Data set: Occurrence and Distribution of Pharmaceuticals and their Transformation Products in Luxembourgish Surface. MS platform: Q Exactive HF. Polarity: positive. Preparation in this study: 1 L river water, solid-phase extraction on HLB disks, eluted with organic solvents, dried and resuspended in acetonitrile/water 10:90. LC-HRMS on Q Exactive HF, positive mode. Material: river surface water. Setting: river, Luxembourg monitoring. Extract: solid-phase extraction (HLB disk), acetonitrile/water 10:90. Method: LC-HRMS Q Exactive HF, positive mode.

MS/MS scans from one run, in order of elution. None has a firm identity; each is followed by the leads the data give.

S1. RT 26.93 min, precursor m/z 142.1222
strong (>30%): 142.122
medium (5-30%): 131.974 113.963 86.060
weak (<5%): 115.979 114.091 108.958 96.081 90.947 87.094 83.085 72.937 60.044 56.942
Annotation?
Tentative composition C8H16NO+.

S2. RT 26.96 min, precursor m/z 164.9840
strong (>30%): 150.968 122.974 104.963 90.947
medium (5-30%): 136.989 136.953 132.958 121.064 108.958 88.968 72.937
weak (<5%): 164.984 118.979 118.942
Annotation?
Reads as iron adduct ion (FeC3H9O4+).

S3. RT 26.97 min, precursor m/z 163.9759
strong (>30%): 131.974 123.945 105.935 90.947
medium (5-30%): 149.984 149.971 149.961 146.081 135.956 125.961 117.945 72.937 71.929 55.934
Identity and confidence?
Likely inorganic or metal-containing ion.

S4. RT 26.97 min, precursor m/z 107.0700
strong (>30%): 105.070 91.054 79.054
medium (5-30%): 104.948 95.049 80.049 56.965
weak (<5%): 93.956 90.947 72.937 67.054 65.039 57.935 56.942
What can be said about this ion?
Tentative composition C4H11O3+. This spectrum alone may not be enough to confirm it.

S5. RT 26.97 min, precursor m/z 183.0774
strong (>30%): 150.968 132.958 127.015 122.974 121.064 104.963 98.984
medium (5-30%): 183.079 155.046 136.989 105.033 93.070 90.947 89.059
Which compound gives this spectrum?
Composition C11H12NaO+; not identified further. This ion alone may not settle the call. Some main peaks are unassigned, so the spectrum may be mixed.

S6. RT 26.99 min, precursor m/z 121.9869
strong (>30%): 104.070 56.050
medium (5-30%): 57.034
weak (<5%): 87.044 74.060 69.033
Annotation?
Formula: undetermined. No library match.

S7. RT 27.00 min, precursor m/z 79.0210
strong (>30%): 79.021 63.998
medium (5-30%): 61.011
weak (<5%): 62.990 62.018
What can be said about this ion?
Dimethyl sulfoxide, C[S+](C)[O-]; C2H6OS, [M+H]+. No standard was run.
Peaks: 79.021 = C2H7OS+ precursor; 61.011 = C2H5S+ (loss of H2O)
Ranked candidates for C2H6OS [M+H]+: Dimethyl sulfoxide, C[S+](C)[O-], p=0.90; something else, p=0.10

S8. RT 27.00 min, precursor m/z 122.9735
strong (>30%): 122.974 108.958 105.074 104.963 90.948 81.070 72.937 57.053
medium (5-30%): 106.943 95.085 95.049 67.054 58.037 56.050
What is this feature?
Neutral losses: H2O to 104.963, CH4O to 90.948. Formula: undetermined. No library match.
